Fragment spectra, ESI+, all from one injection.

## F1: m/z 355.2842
79.054 (112, C6H7+), 81.070 (325, C6H9+), 83.086 (123, C6H11+), 91.054 (57, C7H7+), 93.070 (111, C7H9+), 95.085 (336, C7H11+), 97.065 (69, C6H9O+), 97.101 (124, C7H13+), 99.091 (98), 100.076 (57), 105.070 (68, C8H9+), 107.085 (115, C8H11+), 109.101 (375, C8H13+), 111.117 (54, C8H15+), 119.085 (128, C9H11+), 121.101 (198), 123.117 (126, C9H15+), 125.059 (48, C7H9O2+), 133.101 (117), 135.117 (116, C10H15+), 137.096 (86, C9H13O+), 137.133 (69, C10H17+), 147.117 (95, C11H15+), 149.132 (100, C11H17+), 151.076 (59, C9H11O2+), 161.132 (91, C12H17+ (C9H22O4 lost)), 163.148 (82, C12H19+ (C9H20O4 lost)), 179.070 (476), 183.138 (59, C11H19O2+ (C10H20O2 lost)), 189.164 (44, C14H21+ (C7H18O4 lost)), 207.065 (281), 245.227 (187, C18H29+ (C3H10O4 lost)), 263.238 (183, C18H31O+ (C3H8O3 lost)), 296.295 (44), 337.274 (98, C21H37O3+ (H2O lost)), 355.282 (999, C21H39O4+ (precursor))
ID: The ion is C21H39O4+. (p = 1.00). Elutes at 412 s.

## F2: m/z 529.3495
81.070 (97, C6H9+), 93.070 (61, C7H9+), 95.085 (148, C7H11+), 105.070 (68, C8H9+), 107.085 (96, C8H11+), 109.101 (126, C8H13+), 119.086 (199, C9H11+), 121.101 (108), 133.101 (173), 135.117 (121, C10H15+), 145.101 (75, C11H13+), 147.117 (144, C11H15+), 159.117 (177, C12H15+), 161.132 (114, C12H17+), 163.112 (102, C11H15O+), 183.117 (79, C14H15+), 185.132 (100, C14H17+), 187.111 (375, C13H15O+), 187.148 (71, C14H19+), 189.127 (109, C13H17O+), 189.164 (702, C14H21+), 191.178 (63, C14H23+), 201.163 (70, C15H21+), 203.179 (157, C15H23+), 205.122 (125, C13H17O2+), 219.138 (304, C14H19O2+), 247.132 (73, C15H19O3+), 255.174 (72, C18H23O+), 373.288 (96, C28H37+ (C2H13NaO6 lost)), 376.175 (66), 391.300 (107, C28H39O+ (C2H11NaO5 lost)), 413.265 (59, C24H38NaO4+ (C6H12O2 lost)), 451.321 (346, C30H43O3+ (H7NaO3 lost)), 469.331 (315, C30H45O4+ (H5NaO2 lost)), 511.340 (483, C30H48NaO5+ (H2O lost)), 529.350 (999, C30H50NaO6+ (precursor))
ID: Tentative composition C30H50NaO6+. A better scan would help confirm this. (p = 0.84). Elutes at 413 s.

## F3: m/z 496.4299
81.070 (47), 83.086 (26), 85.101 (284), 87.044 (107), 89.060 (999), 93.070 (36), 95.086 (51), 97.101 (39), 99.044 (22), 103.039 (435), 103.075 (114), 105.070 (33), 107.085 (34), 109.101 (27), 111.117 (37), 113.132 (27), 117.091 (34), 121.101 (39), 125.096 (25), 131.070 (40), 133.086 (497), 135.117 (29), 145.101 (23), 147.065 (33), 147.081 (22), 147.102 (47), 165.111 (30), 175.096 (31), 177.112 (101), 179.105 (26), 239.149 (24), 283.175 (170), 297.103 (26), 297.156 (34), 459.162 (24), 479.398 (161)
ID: By mass alone: 103.075 C5H11O2+, 103.039 C4H7O3+, 95.086 C7H11+, 89.060 C4H9O2+, 87.044 C4H7O2+, 85.101 C6H13+. Elutes at 415 s.

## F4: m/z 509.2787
79.054 (57, C6H7+), 81.070 (218, C6H9+), 83.049 (37, C5H7O+), 83.085 (34, C6H11+), 85.101 (59, C6H13+), 89.060 (221), 93.070 (102, C7H9+), 95.049 (40, C6H7O+), 95.086 (112, C7H11+), 97.101 (52, C7H13+), 101.060 (39), 105.070 (82, C8H9+), 107.085 (138, C8H11+), 109.101 (90, C8H13+), 111.080 (32, C7H11O+), 119.085 (48, C9H11+), 121.101 (140), 123.117 (34, C9H15+), 125.096 (52), 131.085 (50, C10H11+), 133.086 (53), 133.101 (69), 135.080 (37), 135.117 (64, C10H15+), 145.101 (61, C11H13+), 147.117 (51, C11H15+), 149.096 (119, C10H13O+), 149.132 (32, C11H17+), 155.070 (49), 163.111 (65, C11H15O+), 167.107 (117), 173.081 (53), 191.106 (57), 209.117 (161), 453.217 (122, C25H35NaO4P+ (C4H8 lost)), 509.278 (999, C29H43NaO4P+ (precursor))
ID: Tentative composition C29H43NaO4P+. This ion alone may not settle the call. (p = 0.66). Elutes at 416 s.

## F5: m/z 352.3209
79.054 (91, C6H7+), 81.070 (999, C6H9+), 83.049 (36), 83.086 (202, C6H11+), 85.065 (45, C5H9O+), 91.054 (51, C7H7+), 93.070 (134, C7H9+), 95.085 (992, C7H11+), 97.065 (61, C6H9O+), 97.101 (172, C7H13+), 105.070 (49, C8H9+), 107.085 (124, C8H11+), 109.101 (568, C8H13+), 111.080 (43, C7H11O+), 119.085 (75, C9H11+), 121.101 (177), 123.117 (279, C9H15+), 133.101 (89), 135.117 (110, C10H15+), 137.132 (120, C10H17+), 141.127 (114, C9H17O+), 145.101 (47, C11H13+), 147.117 (56, C11H15+), 149.132 (89, C11H17+), 151.148 (60, C11H19+), 153.127 (50, C10H17O+ (C12H25NO lost)), 159.117 (36), 161.132 (113, C12H17+ (C10H25NO2 lost)), 163.148 (47, C12H19+ (C10H23NO2 lost)), 179.142 (51, C12H19O+ (C10H23NO lost)), 187.148 (45, C14H19+ (C8H23NO2 lost)), 195.174 (52, C13H23O+ (C9H19NO lost)), 299.273 (53, C22H35+ (2 H2O + NH3 lost)), 317.285 (110, C22H37O+ (H2O + NH3 lost)), 335.294 (659, C22H39O2+ (NH3 lost)), 352.323 (152, C22H42NO2+ (precursor))
ID: A weak lead: FA 22:3, C22H38O2, [M+NH4]+. (p = 0.55). Elutes at 416 s.

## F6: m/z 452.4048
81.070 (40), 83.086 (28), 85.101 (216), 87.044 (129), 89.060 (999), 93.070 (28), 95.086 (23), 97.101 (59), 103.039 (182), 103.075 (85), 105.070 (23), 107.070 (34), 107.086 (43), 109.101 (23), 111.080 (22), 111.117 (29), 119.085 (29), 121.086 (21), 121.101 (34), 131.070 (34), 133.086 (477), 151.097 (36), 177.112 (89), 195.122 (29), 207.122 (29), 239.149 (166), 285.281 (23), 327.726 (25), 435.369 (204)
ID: By mass alone: 103.075 C5H11O2+, 103.039 C4H7O3+, 97.101 C7H13+, 89.060 C4H9O2+, 87.044 C4H7O2+, 85.101 C6H13+. Elutes at 417 s.

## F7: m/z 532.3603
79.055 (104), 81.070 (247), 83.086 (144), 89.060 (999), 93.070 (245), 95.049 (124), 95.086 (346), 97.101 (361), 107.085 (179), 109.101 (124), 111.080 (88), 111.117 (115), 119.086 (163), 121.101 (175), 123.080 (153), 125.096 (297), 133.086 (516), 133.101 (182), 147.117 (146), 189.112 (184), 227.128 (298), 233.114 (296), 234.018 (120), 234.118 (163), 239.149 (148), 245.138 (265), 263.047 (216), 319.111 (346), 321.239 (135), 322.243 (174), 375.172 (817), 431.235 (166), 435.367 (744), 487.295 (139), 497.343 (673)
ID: By mass alone: 147.117 C11H15+, 119.086 C9H11+, 111.117 C8H15+, 111.080 C7H11O+, 109.101 C8H13+, 107.085 C8H11+, 97.101 C7H13+, 95.086 C7H11+, 95.049 C6H7O+, 93.070 C7H9+, 89.060 C4H9O2+, 83.086 C6H11+, 81.070 C6H9+, 79.055 C6H7+. Elutes at 417 s.

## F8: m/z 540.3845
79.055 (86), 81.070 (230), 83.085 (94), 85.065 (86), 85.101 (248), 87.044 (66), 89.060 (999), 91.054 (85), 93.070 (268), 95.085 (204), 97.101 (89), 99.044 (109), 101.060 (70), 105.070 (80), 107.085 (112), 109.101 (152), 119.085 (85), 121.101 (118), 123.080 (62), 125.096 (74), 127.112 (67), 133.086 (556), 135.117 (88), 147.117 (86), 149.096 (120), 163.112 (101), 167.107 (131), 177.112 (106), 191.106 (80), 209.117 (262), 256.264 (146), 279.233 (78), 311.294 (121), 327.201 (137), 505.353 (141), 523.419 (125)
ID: By mass alone: 167.107 C10H15O2+, 163.112 C11H15O+, 149.096 C10H13O+, 147.117 C11H15+, 135.117 C10H15+, 127.112 C8H15O+, 119.085 C9H11+, 109.101 C8H13+, 107.085 C8H11+, 105.070 C8H9+, 101.060 C5H9O2+, 99.044 C5H7O2+, 97.101 C7H13+, 95.085 C7H11+, 93.070 C7H9+, 91.054 C7H7+, 89.060 C4H9O2+, 87.044 C4H7O2+, 85.101 C6H13+, 85.065 C5H9O+, 83.085 C6H11+, 81.070 C6H9+, 79.055 C6H7+. Elutes at 418 s.

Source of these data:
Species named by the depositors: Homo sapiens
Mass spectrometer: Q Exactive
Preparation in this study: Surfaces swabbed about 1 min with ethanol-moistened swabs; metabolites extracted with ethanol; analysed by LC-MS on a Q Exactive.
Material: surface swab
Setting: house
Extract: ethanol
Dataset: Homechem LCMS data
Accession: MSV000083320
